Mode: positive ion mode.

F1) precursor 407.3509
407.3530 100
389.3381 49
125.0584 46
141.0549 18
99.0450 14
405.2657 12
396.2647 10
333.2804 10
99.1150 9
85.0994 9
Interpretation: Best ion formula, uncertain: C26H47O3+. This scan alone may not settle the call. RT 12.3 min.

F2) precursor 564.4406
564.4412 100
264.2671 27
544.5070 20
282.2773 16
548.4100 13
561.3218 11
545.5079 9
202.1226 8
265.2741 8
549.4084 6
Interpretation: Best ion formula, uncertain: C30H63NO6P+. The call may need more than this one scan. RT 13.3 min.

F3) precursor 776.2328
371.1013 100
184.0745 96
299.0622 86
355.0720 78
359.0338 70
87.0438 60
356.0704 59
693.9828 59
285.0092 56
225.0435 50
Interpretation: By mass alone: 87.0438 C4H7O2+. RT 12.9 min.

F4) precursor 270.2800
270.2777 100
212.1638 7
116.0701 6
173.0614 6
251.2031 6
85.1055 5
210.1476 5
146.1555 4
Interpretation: Best ion formula, uncertain: C17H36NO+. This scan alone may not settle the call. RT 13.5 min.

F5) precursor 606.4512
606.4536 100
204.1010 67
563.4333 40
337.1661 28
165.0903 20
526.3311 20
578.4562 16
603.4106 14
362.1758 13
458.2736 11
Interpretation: Neutral losses: CO to 578.4562. RT 13.5 min.

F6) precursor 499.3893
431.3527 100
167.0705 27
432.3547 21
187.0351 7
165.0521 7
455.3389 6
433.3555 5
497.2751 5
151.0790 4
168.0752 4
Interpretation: By mass alone: 167.0705 C9H11O3+. Tentative formulas, best first: C31H51N2O3+ 0.21. RT 13.0 min.

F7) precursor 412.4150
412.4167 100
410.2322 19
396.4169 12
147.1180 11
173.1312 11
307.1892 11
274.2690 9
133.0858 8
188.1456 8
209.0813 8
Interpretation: Best ion formula, uncertain: C26H54NO2+. RT 12.8 min.

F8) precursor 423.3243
165.0903 100 C10H13O2+
421.3638 38
81.0700 25 C6H9+
121.1022 24
95.0858 24 C7H11+
123.1187 16
163.1472 14 C12H19+
231.1353 13
137.1333 13
341.2515 13
Interpretation: Best ion formula, uncertain: C29H43O2+. Class: Prenol lipids. This scan alone may not settle the call. Estimated probability 0.72. RT 12.2 min.
Chance of each structure: Vatiquinone, CC(C)=CCCC(C)=CCCC(C)=CCCC(C)(O)CCC1=C(C)C(=O)C(C)=C(C)C1=O as [M+H-H2O]+ 0.15; CC(C)=CCCC(C)=CC=CC(C)=CCCC1(C)CCc2c(C)c(O)c(C)c(C)c2O1 as [M+H]+ 0.08; something else 0.77

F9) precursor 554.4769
312.2539 100 C18H34NO3+
330.2623 38
554.4814 35 precursor
237.2219 31 C16H29O+
76.0389 26 C2H6NO2+
313.2560 22
536.4990 12
282.2797 12 C18H36NO+
326.2728 12
551.5581 11
Interpretation: Likely formula C33H63NO5 ([M+H]+, ion C33H64NO5+). This scan alone may not settle the call. Estimated probability 0.75. RT 13.5 min.
Chance of each structure for C33H63NO5 [M+H]+: Topostin B-553, CCCCCCCCCCCCCC(CC(=O)NCC(=O)O)OC(=O)CCCCCCCCCCCC(C)C 0.21; CC(C)CCCCCCCCCCCC(=O)OC(CCCCCCCCCCC(C)C)CC(=O)NCC(=O)O 0.03; 2-(9-tetradecanoyloxyheptadecanoylamino)acetic acid, CCCCCCCCCCCCCC(=O)OC(CCCCCCCC)CCCCCCCC(=O)NCC(=O)O 0.03; 5-oxo-2-(tetradecanoylamino)-5-tetradecoxypentanoic acid, CCCCCCCCCCCCCCOC(=O)CCC(NC(=O)CCCCCCCCCCCCC)C(=O)O 0.03; something else 0.70

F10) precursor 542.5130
542.5161 100 precursor
524.5049 66 C33H66NO3+ loss of H2O
270.2789 33 C17H36NO+
525.5062 26
506.4910 21 C33H64NO2+ loss of 2 H2O
252.2659 21
284.2943 10 C18H38NO+
256.2642 8 C16H34NO+
271.2822 7
254.2487 6
Interpretation: Likely formula C33H67NO4 ([M+H]+, ion C33H68NO4+). Class: Sphingolipids. This scan alone may not settle the call. Estimated probability 0.93. RT 12.7 min.

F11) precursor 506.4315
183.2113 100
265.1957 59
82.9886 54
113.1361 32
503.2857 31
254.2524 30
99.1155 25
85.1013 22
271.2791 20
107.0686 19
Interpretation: By mass alone: 85.1013 C6H13+. RT 13.4 min.

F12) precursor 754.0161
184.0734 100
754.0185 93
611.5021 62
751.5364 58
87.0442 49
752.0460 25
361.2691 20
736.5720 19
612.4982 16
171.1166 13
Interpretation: By mass alone: 171.1166 C13H15+, 87.0442 C4H7O2+. RT 12.5 min.

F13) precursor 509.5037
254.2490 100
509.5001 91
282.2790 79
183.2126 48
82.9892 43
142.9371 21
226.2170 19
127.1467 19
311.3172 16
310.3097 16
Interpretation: No annotation. RT 13.5 min.

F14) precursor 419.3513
419.3520 100 precursor
153.0545 85 C8H9O3+
125.0596 4 C7H9O2+
154.0569 4
149.0260 3
Interpretation: Best ion formula, uncertain: C27H47O3+. This ion alone may not settle the call. Estimated probability 0.52. RT 12.4 min.

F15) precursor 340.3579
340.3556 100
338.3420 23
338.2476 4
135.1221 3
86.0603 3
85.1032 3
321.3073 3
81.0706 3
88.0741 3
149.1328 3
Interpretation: By mass alone: 86.0603 C4H8NO+. Tentative formulas, best first: C22H46NO+ 0.32. RT 12.3 min.

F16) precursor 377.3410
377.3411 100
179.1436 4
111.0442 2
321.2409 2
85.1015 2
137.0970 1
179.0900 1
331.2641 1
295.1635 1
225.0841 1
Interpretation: Likely formula C25H44O2 ([M+H]+, ion C25H45O2+). RT 12.1 min.

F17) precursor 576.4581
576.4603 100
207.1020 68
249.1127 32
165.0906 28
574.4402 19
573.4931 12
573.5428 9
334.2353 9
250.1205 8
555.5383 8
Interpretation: Best ion formula, uncertain: C33H63NNaO5+. This ion alone may not settle the call. RT 13.5 min.

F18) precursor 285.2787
285.2792 100 precursor
257.2479 80 C16H33O2+ loss of C2H4
275.2542 39
258.2523 15
276.2603 13
89.0608 9
83.0857 8 C6H11+
240.1633 6
279.8983 6
261.9110 5
Interpretation: [M+H]+ of C18H36O2; a weak lead is ethyl hexadecanoate, CCCCCCCCCCCCCCCC(=O)OCC or something close to it. Class: Fatty Acyls. Estimated probability 0.61. RT 12.2 min.
Chance of each structure for C18H36O2 [M+H]+: ethyl hexadecanoate, CCCCCCCCCCCCCCCC(=O)OCC 0.61; stearic acid, CCCCCCCCCCCCCCCCCC(=O)O 0.04; something else 0.35

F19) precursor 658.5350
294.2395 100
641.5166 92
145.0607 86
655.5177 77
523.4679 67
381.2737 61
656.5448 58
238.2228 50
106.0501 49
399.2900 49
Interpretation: Best ion formula, uncertain: C36H72N3O7+. This ion alone may not settle the call. RT 12.9 min.

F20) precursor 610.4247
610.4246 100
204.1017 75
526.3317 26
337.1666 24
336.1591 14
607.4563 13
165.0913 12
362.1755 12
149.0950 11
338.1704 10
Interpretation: By mass alone: 165.0913 C10H13O2+. RT 13.5 min.

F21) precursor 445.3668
445.3672 100 precursor
139.0745 69 C8H11O2+
307.2991 39 C21H39O+
289.2876 22
427.3536 17
165.0901 16 C10H13O2+
81.0695 13 C6H9+
111.1170 12 C8H15+
97.1021 11
135.1150 10
Interpretation: Likely formula C29H48O3 ([M+H]+, ion C29H49O3+). This scan alone may not settle the call. Estimated probability 0.71. RT 13.0 min.

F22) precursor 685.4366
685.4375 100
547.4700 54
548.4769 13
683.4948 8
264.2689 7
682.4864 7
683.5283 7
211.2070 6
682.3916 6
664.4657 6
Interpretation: Best ion formula, uncertain: C42H63NaO4P+. This ion alone may not settle the call. RT 12.2 min.

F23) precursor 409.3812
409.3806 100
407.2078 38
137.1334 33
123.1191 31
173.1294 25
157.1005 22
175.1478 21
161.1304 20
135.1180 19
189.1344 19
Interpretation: Composition C30H49+; not identified further. This scan alone may not settle the call. RT 13.0 min.

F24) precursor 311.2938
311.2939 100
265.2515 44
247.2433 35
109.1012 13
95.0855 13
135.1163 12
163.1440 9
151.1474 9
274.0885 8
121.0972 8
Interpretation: Likely formula C20H38O2 ([M+H]+, ion C20H39O2+). RT 12.3 min.

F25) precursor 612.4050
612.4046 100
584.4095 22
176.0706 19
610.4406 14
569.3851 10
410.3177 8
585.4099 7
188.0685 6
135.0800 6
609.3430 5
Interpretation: Neutral losses: CO to 584.4095. By mass alone: 135.0800 C9H11O+. RT 13.1 min.

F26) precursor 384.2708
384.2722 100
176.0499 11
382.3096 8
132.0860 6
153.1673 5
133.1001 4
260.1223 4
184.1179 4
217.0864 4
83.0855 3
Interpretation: By mass alone: 83.0855 C6H11+. RT 12.5 min.

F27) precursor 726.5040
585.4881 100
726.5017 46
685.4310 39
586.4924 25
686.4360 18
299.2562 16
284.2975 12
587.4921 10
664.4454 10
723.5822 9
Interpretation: Best ion formula, uncertain: C40H73NO8P+. RT 12.4 min.

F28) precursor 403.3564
403.3558 100 precursor
123.0441 80 C7H7O2+
124.0481 13
137.0601 7 C8H9O2+
177.0905 4 C11H13O2+
83.0857 3 C6H11+
305.2532 3
125.0518 3
Interpretation: Best ion formula, uncertain: C27H47O2+. This scan alone may not settle the call. Estimated probability 0.70. RT 12.2 min.

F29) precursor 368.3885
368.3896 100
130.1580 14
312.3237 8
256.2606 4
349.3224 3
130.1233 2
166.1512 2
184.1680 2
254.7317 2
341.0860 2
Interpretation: Best ion formula, uncertain: C24H50NO+. The call may need more than this one scan. RT 13.0 min.

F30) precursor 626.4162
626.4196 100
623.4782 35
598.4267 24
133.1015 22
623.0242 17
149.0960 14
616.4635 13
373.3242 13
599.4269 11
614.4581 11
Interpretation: By mass alone: 149.0960 C10H13O+, 133.1015 C10H13+. RT 13.5 min.

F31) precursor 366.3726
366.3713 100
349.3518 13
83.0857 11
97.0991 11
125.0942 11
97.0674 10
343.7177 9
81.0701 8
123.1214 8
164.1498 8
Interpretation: Best ion formula, uncertain: C24H48NO+. RT 12.4 min.

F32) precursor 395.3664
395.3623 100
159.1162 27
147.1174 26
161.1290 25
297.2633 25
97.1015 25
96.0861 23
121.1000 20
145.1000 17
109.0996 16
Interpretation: By mass alone: 159.1162 C12H15+, 97.1015 C7H13+. RT 13.3 min.

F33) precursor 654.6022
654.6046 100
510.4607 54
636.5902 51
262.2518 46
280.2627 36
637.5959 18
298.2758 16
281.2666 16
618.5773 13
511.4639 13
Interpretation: Neutral losses: H2O to 636.5902. RT 12.4 min.

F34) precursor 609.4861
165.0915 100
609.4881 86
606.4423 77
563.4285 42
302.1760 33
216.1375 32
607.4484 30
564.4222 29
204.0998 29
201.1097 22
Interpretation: Unknown. RT 13.6 min.

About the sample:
Source: Mus musculus
Acquired on: Bruker impact HD (Q-TOF)
Preparation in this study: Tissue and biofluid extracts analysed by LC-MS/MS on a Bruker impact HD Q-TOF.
Sample: time: embryonic day 17.5
Title: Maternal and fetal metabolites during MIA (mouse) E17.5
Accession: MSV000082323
